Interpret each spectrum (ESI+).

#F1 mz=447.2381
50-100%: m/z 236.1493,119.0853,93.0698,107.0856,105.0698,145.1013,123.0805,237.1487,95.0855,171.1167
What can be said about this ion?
Ion formula C25H35O7+; adduct and structure open. Retention time: 595 s.
Fragment ions: 237.1487 C14H21O3+; 171.1167 C13H15+; 145.1013 C11H13+; 123.0805 C8H11O+; 119.0853 C9H11+; 107.0856 C8H11+; 105.0698 C8H9+; 95.0855 C7H11+; 93.0698 C7H9+

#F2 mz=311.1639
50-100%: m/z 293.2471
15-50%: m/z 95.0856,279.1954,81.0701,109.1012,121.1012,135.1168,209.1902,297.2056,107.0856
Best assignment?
Ion formula C20H23O3+; adduct and structure open. A better scan would help confirm this. Retention time: 635 s.
Fragment ions: 135.1168 C10H15+ (loss of C10H8O3); 121.1012 C9H13+ (loss of C11H10O3); 109.1012 C8H13+; 107.0856 C8H11+; 95.0856 C7H11+; 81.0701 C6H9+

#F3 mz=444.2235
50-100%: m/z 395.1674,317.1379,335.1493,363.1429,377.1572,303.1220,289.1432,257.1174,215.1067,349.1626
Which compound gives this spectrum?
Ion C21H34NO9+, likely [M+NH4]+ of C21H30O9; structure open. Retention time: 526 s.
Fragment ions: 363.1429 C19H23O7+ (loss of C2H11NO2); 335.1493 C18H23O6+ (loss of C3H11NO3); 317.1379 C18H21O5+ (loss of C3H13NO4); 215.1067 C14H15O2+

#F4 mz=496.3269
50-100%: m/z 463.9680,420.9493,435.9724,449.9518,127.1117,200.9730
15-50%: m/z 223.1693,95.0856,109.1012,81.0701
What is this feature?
Ion formula C27H46NO7+; adduct and structure open. A better scan would help confirm this. Retention time: 650 s.
Fragment ions: 223.1693 C14H23O2+; 127.1117 C8H15O+; 109.1012 C8H13+; 95.0856 C7H11+; 81.0701 C6H9+

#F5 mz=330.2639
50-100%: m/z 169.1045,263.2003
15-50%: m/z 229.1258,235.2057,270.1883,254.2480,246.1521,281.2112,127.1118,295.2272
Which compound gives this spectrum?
Ion formula C18H36NO4+; adduct and structure open. Retention time: 631 s.
Fragment ions: 295.2272 C18H31O3+ (loss of H2O + NH3); 281.2112 C17H29O3+ (loss of CH7NO); 263.2003 C17H27O2+ (loss of CH9NO2); 254.2480 C16H32NO+ (loss of C2H4O3); 235.2057 C16H27O+ (loss of C2H9NO3); 127.1118 C8H15O+

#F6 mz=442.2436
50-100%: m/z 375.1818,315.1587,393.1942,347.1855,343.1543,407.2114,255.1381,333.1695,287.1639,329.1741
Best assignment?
Ion C22H36NO8+, likely [M+NH4]+ of C22H32O8; structure open. Retention time: 549 s.
Fragment ions: 347.1855 C20H27O5+ (loss of C2H9NO3); 343.1543 C20H23O5+ (loss of C2H13NO3); 333.1695 C19H25O5+ (loss of C3H11NO3); 329.1741 C20H25O4+ (loss of C2H11NO4); 315.1587 C19H23O4+ (loss of C3H13NO4)

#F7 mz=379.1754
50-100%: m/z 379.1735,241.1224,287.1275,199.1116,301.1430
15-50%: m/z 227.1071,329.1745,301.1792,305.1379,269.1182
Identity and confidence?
Ion C20H27O7+, likely [M+H]+ of C20H26O7; structure open. Retention time: 523 s.
Fragment ions: 379.1735 precursor; 305.1379 C17H21O5+ (loss of C3H6O2); 301.1792 C19H25O3+ (loss of CH2O4); 301.1430 C18H21O4+ (loss of C2H6O3); 287.1275 C17H19O4+ (loss of C3H8O3); 241.1224 C16H17O2+ (loss of C4H10O5); 227.1071 C15H15O2+ (loss of C5H12O5); 199.1116 C14H15O+ (loss of C6H12O6)

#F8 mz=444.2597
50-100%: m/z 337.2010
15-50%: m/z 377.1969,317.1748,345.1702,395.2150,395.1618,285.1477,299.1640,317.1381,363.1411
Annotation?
Tentative composition C22H38NO8+. Retention time: 558 s.
Possible structures for C22H34O8 [M+NH4]+ (probability): COC1OC(OC)C(O)(CCC2(C)C(C)CCC34COC(=O)C3=CC(O)CC42)C1O (0.13); none of these (0.87)
Fragment ions: 377.1969 C21H29O6+ (loss of CH9NO2); 345.1702 C20H25O5+ (loss of C2H13NO3); 337.2010 C19H29O5+ (loss of C3H9NO3); 317.1748 C19H25O4+ (loss of C3H13NO4); 299.1640 C19H23O3+ (loss of C3H15NO5)

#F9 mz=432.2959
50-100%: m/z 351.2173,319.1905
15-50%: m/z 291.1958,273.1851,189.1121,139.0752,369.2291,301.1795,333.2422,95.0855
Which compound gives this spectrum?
Tentative composition C22H42NO7+. Retention time: 624 s.
Fragment ions: 351.2173 C20H31O5+ (loss of C2H11NO2); 333.2422 C21H33O3+ (loss of CH9NO4); 319.1905 C19H27O4+ (loss of C3H15NO3); 301.1795 C19H25O3+ (loss of C3H17NO4); 189.1121 C9H17O4+; 139.0752 C8H11O2+; 95.0855 C7H11+

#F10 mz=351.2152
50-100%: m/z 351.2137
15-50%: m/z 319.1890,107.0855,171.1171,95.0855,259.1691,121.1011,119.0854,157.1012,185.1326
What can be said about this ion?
Ion formula C20H31O5+; adduct and structure open. Retention time: 617 s.
Fragment ions: 351.2137 precursor; 259.1691 C17H23O2+ (loss of C3H8O3); 185.1326 C14H17+ (loss of C6H14O5); 171.1171 C13H15+ (loss of C7H16O5); 157.1012 C12H13+ (loss of C8H18O5); 121.1011 C9H13+; 119.0854 C9H11+; 107.0855 C8H11+; 95.0855 C7H11+

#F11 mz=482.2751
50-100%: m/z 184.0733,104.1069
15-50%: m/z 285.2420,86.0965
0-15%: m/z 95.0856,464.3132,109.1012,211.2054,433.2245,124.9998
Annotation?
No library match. Candidate ion formulas, none certain: C25H40NO8+ 0.61. If C25H40NO8+: fragments: 285.2420 C17H33O3+, 211.2054 C14H27O+, 109.1012 C8H13+, 95.0856 C7H11+. Retention time: 597 s.

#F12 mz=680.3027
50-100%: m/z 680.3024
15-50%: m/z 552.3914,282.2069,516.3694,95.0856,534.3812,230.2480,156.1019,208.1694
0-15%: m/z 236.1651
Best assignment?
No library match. Formula: undetermined. Low-mass fragments fit 156.1019 C8H14NO2+, 95.0856 C7H11+. Retention time: 563 s.

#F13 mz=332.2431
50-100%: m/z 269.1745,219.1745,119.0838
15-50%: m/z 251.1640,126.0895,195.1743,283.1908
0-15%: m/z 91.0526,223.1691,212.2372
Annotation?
Ion C17H34NO5+, likely [M+NH4]+ of C17H30O5; structure open. Retention time: 618 s.
Fragment ions: 283.1908 C16H27O4+ (loss of CH7NO); 269.1745 C15H25O4+ (loss of C2H9NO); 251.1640 C15H23O3+ (loss of C2H11NO2); 223.1691 C14H23O2+ (loss of C3H11NO3); 219.1745 C15H23O+ (loss of C2H11NO4); 212.2372 C14H30N+ (loss of C3H4O5); 195.1743 C13H23O+ (loss of C4H11NO4)

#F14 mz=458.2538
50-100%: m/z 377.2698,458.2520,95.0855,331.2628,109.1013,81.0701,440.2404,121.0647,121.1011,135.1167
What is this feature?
Ion formula C26H36NO6+; adduct and structure open. Retention time: 647 s.
Fragment ions: 458.2520 precursor; 135.1167 C10H15+; 121.1011 C9H13+; 121.0647 C8H9O+; 109.1013 C8H13+; 95.0855 C7H11+; 81.0701 C6H9+

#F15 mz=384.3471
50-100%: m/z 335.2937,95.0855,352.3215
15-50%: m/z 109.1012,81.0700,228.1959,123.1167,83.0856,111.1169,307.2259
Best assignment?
Ion C23H46NO3+, likely [M+H]+ of C23H45NO3; structure open. Retention time: 656 s.
Fragment ions: 352.3215 C22H42NO2+ (loss of CH4O); 335.2937 C22H39O2+ (loss of CH7NO); 228.1959 C13H26NO2+ (loss of C10H20O); 123.1167 C9H15+; 111.1169 C8H15+; 109.1012 C8H13+; 95.0855 C7H11+; 83.0856 C6H11+; 81.0700 C6H9+

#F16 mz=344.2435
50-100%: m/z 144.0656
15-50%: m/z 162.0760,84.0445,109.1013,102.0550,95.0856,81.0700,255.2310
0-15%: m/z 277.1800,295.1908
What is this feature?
Ion C18H34NO5+, likely [M+H]+ of C18H33NO5; structure open. Class: Carboxylic acids and derivatives. Retention time: 607 s.
Possible structures for C18H33NO5 [M+H]+ (probability): 4-(dodecanoylamino)-5-methoxy-5-oxopentanoic acid, CCCCCCCCCCCC(=O)NC(CCC(=O)O)C(=O)OC (0.11); none of these (0.89)
Fragment ions: 295.1908 C17H27O4+ (loss of CH7NO); 277.1800 C17H25O3+ (loss of CH9NO2); 255.2310 C16H31O2+ (loss of C2H3NO3); 162.0760 C6H12NO4+ (loss of C12H22O); 144.0656 C6H10NO3+; 109.1013 C8H13+; 102.0550 C4H8NO2+; 95.0856 C7H11+; 84.0445 C4H6NO+; 81.0700 C6H9+

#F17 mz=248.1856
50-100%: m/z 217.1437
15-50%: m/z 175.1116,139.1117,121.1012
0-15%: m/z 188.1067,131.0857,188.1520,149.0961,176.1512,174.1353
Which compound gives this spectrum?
Tentative composition C12H26NO4+. Retention time: 590 s.
Fragment ions: 217.1437 C11H21O4+ (loss of CH5N); 149.0961 C10H13O+ (loss of C2H13NO3); 139.1117 C9H15O+ (loss of C3H11NO3); 131.0857 C10H11+ (loss of C2H15NO4); 121.1012 C9H13+ (loss of C3H13NO4)

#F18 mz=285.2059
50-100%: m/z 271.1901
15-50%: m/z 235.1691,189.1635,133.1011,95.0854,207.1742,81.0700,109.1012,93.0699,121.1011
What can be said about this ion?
Ion C16H29O4+, likely [M+H]+ of C16H28O4; structure open. Retention time: 615 s.
Fragment ions: 271.1901 C15H27O4+ (loss of CH2); 235.1691 C15H23O2+ (loss of CH6O2); 207.1742 C14H23O+ (loss of C2H6O3); 189.1635 C14H21+ (loss of C2H8O4); 133.1011 C10H13+ (loss of C6H16O4); 121.1011 C9H13+ (loss of C7H16O4); 109.1012 C8H13+ (loss of C8H16O4); 95.0854 C7H11+ (loss of C9H18O4); 93.0699 C7H9+ (loss of C9H20O4); 81.0700 C6H9+

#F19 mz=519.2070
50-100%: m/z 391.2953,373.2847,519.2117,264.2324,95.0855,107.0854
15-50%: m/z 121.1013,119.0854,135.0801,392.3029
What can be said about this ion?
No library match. Formula: undetermined. Low-mass fragments fit 135.0801 C9H11O+, 121.1013 C9H13+, 119.0854 C9H11+, 107.0854 C8H11+, 95.0855 C7H11+. Retention time: 586 s.

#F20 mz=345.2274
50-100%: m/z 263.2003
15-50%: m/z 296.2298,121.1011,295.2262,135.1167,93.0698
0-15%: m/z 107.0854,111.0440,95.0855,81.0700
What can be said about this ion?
Ion C18H33O6+, likely [M+H]+ of C18H32O6; structure open. A better scan would help confirm this. Retention time: 626 s.
Fragment ions: 263.2003 C17H27O2+ (loss of CH6O4); 135.1167 C10H15+; 121.1011 C9H13+; 111.0440 C6H7O2+; 107.0854 C8H11+; 95.0855 C7H11+; 93.0698 C7H9+; 81.0700 C6H9+

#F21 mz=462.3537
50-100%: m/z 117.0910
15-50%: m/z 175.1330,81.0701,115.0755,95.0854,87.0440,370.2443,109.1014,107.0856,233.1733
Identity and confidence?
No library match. Formula: undetermined. Low-mass fragments fit 117.0910 C6H13O2+, 115.0755 C6H11O2+, 109.1014 C8H13+, 107.0856 C8H11+, 95.0854 C7H11+, 87.0440 C4H7O2+, 81.0701 C6H9+. Retention time: 630 s.

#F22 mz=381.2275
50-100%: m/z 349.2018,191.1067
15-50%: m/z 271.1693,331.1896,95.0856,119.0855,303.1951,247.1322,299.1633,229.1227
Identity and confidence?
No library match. Candidate ion formulas, none certain: C21H33O6+ 0.88. If C21H33O6+: peaks explained: 349.2018 C20H29O5+, 331.1896 C20H27O4+, 303.1951 C19H27O3+, 299.1633 C19H23O3+, 271.1693 C18H23O2+, 247.1322 C15H19O3+, 191.1067 C12H15O2+, 119.0855 C9H11+, 95.0856 C7H11+. Precursor loses CH4O to 349.2018. Retention time: 604 s.

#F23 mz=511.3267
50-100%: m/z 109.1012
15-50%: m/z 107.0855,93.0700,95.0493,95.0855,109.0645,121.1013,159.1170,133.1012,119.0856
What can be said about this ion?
Ion C28H47O8+, likely [M+H]+ of C28H46O8; structure open. Retention time: 614 s.
Fragment ions: 159.1170 C12H15+; 133.1012 C10H13+; 121.1013 C9H13+; 119.0856 C9H11+; 109.1012 C8H13+; 109.0645 C7H9O+; 107.0855 C8H11+; 95.0855 C7H11+; 95.0493 C6H7O+; 93.0700 C7H9+

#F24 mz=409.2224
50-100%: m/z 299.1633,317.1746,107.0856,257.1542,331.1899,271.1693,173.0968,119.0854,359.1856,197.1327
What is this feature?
Ion C22H33O7+, likely [M+H]+ of C22H32O7; structure open. Retention time: 582 s.
Fragment ions: 359.1856 C21H27O5+ (loss of CH6O2); 331.1899 C20H27O4+ (loss of C2H6O3); 317.1746 C19H25O4+ (loss of C3H8O3); 299.1633 C19H23O3+ (loss of C3H10O4); 271.1693 C18H23O2+ (loss of C4H10O5); 257.1542 C17H21O2+ (loss of C5H12O5); 197.1327 C15H17+; 173.0968 C12H13O+; 119.0854 C9H11+; 107.0856 C8H11+

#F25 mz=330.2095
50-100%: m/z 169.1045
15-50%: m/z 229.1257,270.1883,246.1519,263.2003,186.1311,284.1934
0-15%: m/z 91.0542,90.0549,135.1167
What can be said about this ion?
Ion C17H32NO3S+, likely [M+H]+ of C17H31NO3S; structure open. Retention time: 630 s.
Fragment ions: 270.1883 C15H28NOS+ (loss of C2H4O2); 263.2003 C17H27O2+ (loss of H5NOS); 246.1519 C12H24NO2S+ (loss of C5H8O); 229.1257 C12H21O2S+ (loss of C5H11NO); 186.1311 C10H20NS+ (loss of C7H12O3); 169.1045 C10H17S+ (loss of C7H15NO3); 135.1167 C10H15+ (loss of C7H17NO3S); 91.0542 C7H7+; 90.0549 C3H8NO2+

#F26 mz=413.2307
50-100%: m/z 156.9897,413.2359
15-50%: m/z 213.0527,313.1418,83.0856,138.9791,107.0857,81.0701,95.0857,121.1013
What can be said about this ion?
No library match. Candidate ion formulas, none certain: C18H38O8P+ 0.14. Low-mass fragments fit 121.1013 C9H13+, 107.0857 C8H11+, 95.0857 C7H11+, 83.0856 C6H11+, 81.0701 C6H9+. Retention time: 624 s.

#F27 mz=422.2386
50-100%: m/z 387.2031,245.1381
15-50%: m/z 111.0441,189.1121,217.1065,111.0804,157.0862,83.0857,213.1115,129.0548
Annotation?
Ion C19H36NO9+, likely [M+NH4]+ of C19H32O9; structure open. Retention time: 519 s.
Fragment ions: 245.1381 C12H21O5+ (loss of C7H15NO4); 217.1065 C10H17O5+; 213.1115 C11H17O4+; 189.1121 C9H17O4+; 157.0862 C8H13O3+; 129.0548 C6H9O3+; 111.0804 C7H11O+; 111.0441 C6H7O2+; 83.0857 C6H11+

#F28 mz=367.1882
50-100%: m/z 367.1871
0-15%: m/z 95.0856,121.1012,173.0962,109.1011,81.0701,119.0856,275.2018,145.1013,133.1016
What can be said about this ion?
Ion C18H32KO5+, likely [M+K]+ of C18H32O5; structure open. Another ion of the same compound would help confirm this. Retention time: 629 s.
Fragment ions: 367.1871 precursor; 173.0962 C12H13O+ (loss of C6H19KO4); 145.1013 C11H13+; 133.1016 C10H13+; 121.1012 C9H13+; 119.0856 C9H11+; 109.1011 C8H13+; 95.0856 C7H11+; 81.0701 C6H9+

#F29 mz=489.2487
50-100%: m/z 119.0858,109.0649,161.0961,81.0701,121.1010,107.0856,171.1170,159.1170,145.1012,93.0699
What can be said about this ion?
Tentative composition C27H37O8+. Retention time: 573 s.
Fragment ions: 171.1170 C13H15+; 161.0961 C11H13O+; 159.1170 C12H15+; 145.1012 C11H13+; 121.1010 C9H13+; 119.0858 C9H11+; 109.0649 C7H9O+; 107.0856 C8H11+; 93.0699 C7H9+; 81.0701 C6H9+

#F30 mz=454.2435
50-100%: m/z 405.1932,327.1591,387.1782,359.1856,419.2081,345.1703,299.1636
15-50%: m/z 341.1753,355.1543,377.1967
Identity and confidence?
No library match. Formula: undetermined. Retention time: 549 s.

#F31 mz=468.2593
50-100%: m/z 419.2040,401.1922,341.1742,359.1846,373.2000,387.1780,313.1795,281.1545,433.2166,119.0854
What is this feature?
Ion C24H38NO8+, likely [M+NH4]+ of C24H34O8; structure open. Retention time: 590 s.
Fragment ions: 373.2000 C22H29O5+ (loss of C2H9NO3); 359.1846 C21H27O5+ (loss of C3H11NO3); 341.1742 C21H25O4+ (loss of C3H13NO4); 119.0854 C9H11+

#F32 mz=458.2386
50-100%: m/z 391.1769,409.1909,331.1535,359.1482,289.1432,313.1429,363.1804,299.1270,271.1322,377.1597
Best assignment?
Ion C22H36NO9+, likely [M+NH4]+ of C22H32O9; structure open. Retention time: 523 s.
Fragment ions: 377.1597 C20H25O7+ (loss of C2H11NO2); 363.1804 C20H27O6+ (loss of C2H9NO3); 359.1482 C20H23O6+ (loss of C2H13NO3); 331.1535 C19H23O5+ (loss of C3H13NO4); 313.1429 C19H21O4+ (loss of C3H15NO5)

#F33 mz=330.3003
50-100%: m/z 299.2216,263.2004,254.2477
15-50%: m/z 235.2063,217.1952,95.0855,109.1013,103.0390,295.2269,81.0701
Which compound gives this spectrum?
Tentative composition C19H40NO3+. Retention time: 638 s.
Fragment ions: 254.2477 C16H32NO+ (loss of C3H8O2); 235.2063 C16H27O+ (loss of C3H13NO2); 217.1952 C16H25+ (loss of C3H15NO3); 109.1013 C8H13+; 103.0390 C4H7O3+; 95.0855 C7H11+; 81.0701 C6H9+

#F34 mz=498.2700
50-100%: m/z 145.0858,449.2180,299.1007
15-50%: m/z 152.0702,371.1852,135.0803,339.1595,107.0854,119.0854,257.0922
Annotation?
Tentative composition C25H40NO9+. Retention time: 586 s.
Fragment ions: 449.2180 C24H33O8+ (loss of CH7NO); 371.1852 C22H27O5+ (loss of C3H13NO4); 299.1007 C13H17NO7+•; 152.0702 C8H10NO2+; 145.0858 C7H13O3+; 135.0803 C9H11O+; 119.0854 C9H11+; 107.0854 C8H11+

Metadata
Source given for the study: environmental samples
Instrument: Q Exactive
Extract: solid phase extraction (PPL), methanol
Material: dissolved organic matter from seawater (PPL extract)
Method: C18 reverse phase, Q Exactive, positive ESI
Title: Lab ETNP 2017 and 2018
Repository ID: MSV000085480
